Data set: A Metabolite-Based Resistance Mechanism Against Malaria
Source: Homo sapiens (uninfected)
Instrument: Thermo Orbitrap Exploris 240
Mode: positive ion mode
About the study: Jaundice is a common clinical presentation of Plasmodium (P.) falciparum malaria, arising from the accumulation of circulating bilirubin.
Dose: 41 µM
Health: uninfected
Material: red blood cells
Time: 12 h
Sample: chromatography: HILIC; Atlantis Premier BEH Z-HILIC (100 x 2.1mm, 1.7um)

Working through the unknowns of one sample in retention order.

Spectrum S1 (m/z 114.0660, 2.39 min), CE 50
[44.0494, 0.93] <C2H6N+ loss of C2H2N2O>|[65.9059, 0.07]|[68.0495, 0.07]|[114.0659, 1.00] <C4H8N3O+ (precursor)>
Annotation?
Likely formula C4H7N3O ([M+H]+, ion C4H8N3O+). (p = 0.83).
Structure candidates for C4H7N3O [M+H]+, most likely first: Creatinine, CN1CC(=O)NC1=N (0.37); none of these (0.63)

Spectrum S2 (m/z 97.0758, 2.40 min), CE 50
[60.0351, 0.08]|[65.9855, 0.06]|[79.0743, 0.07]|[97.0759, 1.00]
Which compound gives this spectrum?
Best ion formula, uncertain: C5H9N2+.

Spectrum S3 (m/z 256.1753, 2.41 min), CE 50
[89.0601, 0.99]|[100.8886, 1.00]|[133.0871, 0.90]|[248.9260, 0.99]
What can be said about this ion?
Ion formula C10H26NO6+; adduct and structure open. Another ion of the same compound would help confirm this.

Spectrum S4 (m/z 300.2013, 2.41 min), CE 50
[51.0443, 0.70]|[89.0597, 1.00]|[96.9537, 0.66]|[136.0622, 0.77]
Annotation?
Best ion formula, uncertain: C12H30NO7+. Another ion of the same compound would help confirm this.

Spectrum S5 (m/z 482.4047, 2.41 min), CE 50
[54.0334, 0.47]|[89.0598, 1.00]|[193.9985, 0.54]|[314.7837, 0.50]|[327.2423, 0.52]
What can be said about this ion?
Ion formula C25H56NO7+; adduct and structure open. This scan alone may not settle the call.

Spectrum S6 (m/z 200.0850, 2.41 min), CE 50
[54.0337, 0.42] <C3H4N+>|[60.0806, 0.49] <C3H10N+>|[141.0120, 1.00] <C5H5N2OS+ loss of C3H9N>|[161.1191, 0.22]
Identity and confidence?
Best ion formula, uncertain: C8H14N3OS+. (p = 0.89)

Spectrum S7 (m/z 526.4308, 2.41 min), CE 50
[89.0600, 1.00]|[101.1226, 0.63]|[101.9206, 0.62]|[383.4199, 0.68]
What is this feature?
Best ion formula, uncertain: C27H60NO8+. This scan alone may not settle the call.

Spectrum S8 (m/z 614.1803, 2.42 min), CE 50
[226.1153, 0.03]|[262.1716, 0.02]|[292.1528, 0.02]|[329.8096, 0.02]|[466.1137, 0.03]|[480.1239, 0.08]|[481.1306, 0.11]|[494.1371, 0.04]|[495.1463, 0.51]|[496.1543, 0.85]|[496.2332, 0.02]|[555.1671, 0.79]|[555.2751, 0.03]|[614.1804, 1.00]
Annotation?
No formula scored well. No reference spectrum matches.

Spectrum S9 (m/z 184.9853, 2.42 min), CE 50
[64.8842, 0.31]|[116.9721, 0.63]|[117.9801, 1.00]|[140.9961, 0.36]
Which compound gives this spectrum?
Reads as inorganic or metal-containing ion. (p = 0.65)

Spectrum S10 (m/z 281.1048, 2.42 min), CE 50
[60.0809, 0.53] <C3H10N+>|[180.0215, 1.00] <C9H7ClNO+>|[222.0322, 0.43] <C11H9ClNO2+ loss of C3H9N>
Which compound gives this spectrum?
Likely formula C14H18ClN2O2 ([M]+, ion C14H18ClN2O2+). (p = 0.84).
Structure candidates for C14H18ClN2O2 [M]+, most likely first: C[N+](C)(C)C(Cc1c[nH]c2ccc(Cl)cc12)C(=O)O (in silico) (0.07); C[N+](C)(C)C(Cc1c[nH]c2c(Cl)cccc12)C(=O)O (in silico) (0.05); none of these (0.88)

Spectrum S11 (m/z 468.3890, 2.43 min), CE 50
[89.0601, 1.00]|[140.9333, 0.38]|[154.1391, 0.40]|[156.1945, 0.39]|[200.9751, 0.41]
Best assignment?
Best ion formula, uncertain: C24H54NO7+. This scan alone may not settle the call. Some main peaks are unassigned, so the spectrum may be mixed.

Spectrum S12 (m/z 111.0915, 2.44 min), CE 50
[56.0876, 0.03]|[70.0652, 0.19] <C4H8N+ loss of C2H3N>|[111.0916, 1.00] <C6H11N2+ (precursor)>
Identity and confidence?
Ion formula C6H11N2+; adduct and structure open. This scan alone may not settle the call. (p = 0.97)

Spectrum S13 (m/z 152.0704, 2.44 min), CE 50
[74.9884, 0.13]|[121.9862, 0.12]|[124.0761, 0.26] <C7H10NO+ loss of CO>|[124.0861, 0.13]|[134.0600, 1.00] <C8H8NO+ loss of H2O>|[152.0709, 0.48] <C8H10NO2+ (precursor)>
Annotation?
Ion formula C8H10NO2+; adduct and structure open. (p = 1.00).
Structure candidates for C8H11NO3 [M+H-H2O]+, most likely first: pyridoxine, Cc1ncc(CO)c(CO)c1O (0.30); none of these (0.70)

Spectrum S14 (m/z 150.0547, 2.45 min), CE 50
[52.9968, 0.20]|[67.0543, 0.42] <C5H7+ loss of C3HNO2>|[94.0651, 0.45] <C6H8N+ loss of C2O2>|[106.0651, 0.19] <C7H8N+ loss of CO2>|[113.9762, 0.21]|[150.0550, 1.00] <C8H8NO2+ (precursor)>
Annotation?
Ion formula C8H8NO2+; adduct and structure open. (p = 1.00).
Structure candidates, most likely first: Pyridoxal, Cc1ncc(CO)c(C=O)c1O as [M+H-H2O]+ (0.30); 4-methyl-3H-furo[3,4-c]pyridin-1-one, Cc1nccc2c1COC2=O as [M+H]+ (0.10); 7-methylfuro[2,3-c]pyridin-3-one, Cc1nccc2c1OCC2=O as [M+H]+ (0.09); none of these (0.51)

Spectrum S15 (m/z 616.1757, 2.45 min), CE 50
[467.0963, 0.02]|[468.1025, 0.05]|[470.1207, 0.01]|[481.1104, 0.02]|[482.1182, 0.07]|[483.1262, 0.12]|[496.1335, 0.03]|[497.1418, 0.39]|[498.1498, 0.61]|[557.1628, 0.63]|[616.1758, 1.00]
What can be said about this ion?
Ranked ion formulas (unconfirmed): C28H30N3O13+, score 0.26. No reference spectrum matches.

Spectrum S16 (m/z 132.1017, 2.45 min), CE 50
[44.0495, 0.08] <C2H6N+ loss of C4H8O2>|[69.0700, 0.09] <C5H9+ loss of CH5NO2>|[85.1112, 0.07]|[86.0965, 1.00] <C5H12N+ loss of CH2O2>|[132.1022, 0.09] <C6H14NO2+ (precursor)>
Best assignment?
Likely Leucine, CC(C)CC(N)C(=O)O or a close isomer (C6H13NO2, [M+H]+). (p = 0.82).
Structure candidates for C6H13NO2 [M+H]+, most likely first: Leucine, CC(C)CC(N)C(=O)O (0.82); none of these (0.18)

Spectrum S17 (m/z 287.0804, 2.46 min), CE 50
[61.9215, 0.20]|[97.0047, 0.37] <CH6O3P+>|[99.0810, 0.22] <C6H11O+>|[148.9908, 0.20]|[177.0673, 1.00] <C7H14O3P+>|[180.0807, 0.80]|[181.0907, 0.34]
Which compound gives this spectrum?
Best ion formula, uncertain: C9H21O6P2+. (p = 0.70).
Structure candidates for C9H20O6P2 [M+H]+, most likely first: CCC1(COP(C)(=O)OC)COP(C)(=O)OC1 (0.37); none of these (0.63)

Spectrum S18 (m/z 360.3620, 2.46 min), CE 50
[58.0652, 0.42] <C3H8N+>|[61.9618, 0.27]|[91.0542, 1.00] <C7H7+>|[360.3614, 0.61] <C25H46N+ (precursor)>
Which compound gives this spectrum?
Tentatively Cetalkonium, CCCCCCCCCCCCCCCC[N+](C)(C)Cc1ccccc1 or a related isomer (C25H46N, [M]+). Likely class: Benzene and substituted derivatives. (p = 0.63).
Structure candidates for C25H46N [M]+, most likely first: Cetalkonium, CCCCCCCCCCCCCCCC[N+](C)(C)Cc1ccccc1 (0.63); none of these (0.37)

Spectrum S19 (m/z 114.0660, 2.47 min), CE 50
[44.0494, 1.00] <C2H6N+ loss of C2H2N2O>|[91.0111, 0.06]|[114.0662, 0.91] <C4H8N3O+ (precursor)>
Identity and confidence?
Likely formula C4H7N3O ([M+H]+, ion C4H8N3O+). This scan alone may not settle the call. (p = 0.78).
Structure candidates for C4H7N3O [M+H]+, most likely first: Creatinine, CN1CC(=O)NC1=N (0.33); none of these (0.67)
